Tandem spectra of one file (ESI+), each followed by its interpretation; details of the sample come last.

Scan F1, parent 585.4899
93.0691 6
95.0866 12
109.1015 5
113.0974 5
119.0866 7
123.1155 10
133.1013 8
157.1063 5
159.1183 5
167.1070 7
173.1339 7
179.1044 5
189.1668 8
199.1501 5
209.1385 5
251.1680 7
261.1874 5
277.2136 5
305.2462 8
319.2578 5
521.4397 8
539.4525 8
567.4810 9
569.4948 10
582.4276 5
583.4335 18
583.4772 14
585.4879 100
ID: Best ion formula, uncertain: C38H65O4+. This scan alone may not settle the call. Eluted at 729 s.

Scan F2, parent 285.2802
85.0993 8
87.0448 3
99.0823 3
135.1151 5
137.1305 3
155.1088 4
158.0281 5
163.1536 3
174.9103 3
176.9662 5
202.1897 5
219.2081 8
221.2233 4
227.2530 3
235.8906 3
238.2299 3
242.8676 4
244.1885 6
257.2493 96 C16H33O2+ loss of C2H4
258.2529 16
259.3036 3
267.1631 4
275.2584 19
276.2631 10
285.2820 100 C18H37O2+ (precursor)
ID: ethyl hexadecanoate, CCCCCCCCCCCCCCCC(=O)OCC or a close isomer (C18H36O2, [M+H]+). This scan alone may not settle the call. Eluted at 729 s.
Chance of each structure for C18H36O2 [M+H]+: ethyl hexadecanoate, CCCCCCCCCCCCCCCC(=O)OCC (35%); stearic acid, CCCCCCCCCCCCCCCCCC(=O)O (4%); not listed (61%)

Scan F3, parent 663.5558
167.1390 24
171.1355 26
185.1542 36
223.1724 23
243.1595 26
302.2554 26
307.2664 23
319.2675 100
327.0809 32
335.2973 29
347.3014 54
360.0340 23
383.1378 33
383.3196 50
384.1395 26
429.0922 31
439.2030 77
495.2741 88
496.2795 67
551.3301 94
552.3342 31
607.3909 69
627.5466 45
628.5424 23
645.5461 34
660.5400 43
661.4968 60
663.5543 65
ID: Best ion formula, uncertain: C41H75O6+. Some main peaks are unassigned, so the spectrum may be mixed. Eluted at 730 s.

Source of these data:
Organism or sample type: Mus musculus
Mass spectrometer: maXis
Time: 11 months
Extract: ethanol-water (9:1)
Treatment: high-fat diet
Genotype: Cd8a knockout
Material: feces
Health: NASH, HCC, CD8KO
Method: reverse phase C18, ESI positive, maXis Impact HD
Antibiotics: none
Strain: C57Bl/6
Data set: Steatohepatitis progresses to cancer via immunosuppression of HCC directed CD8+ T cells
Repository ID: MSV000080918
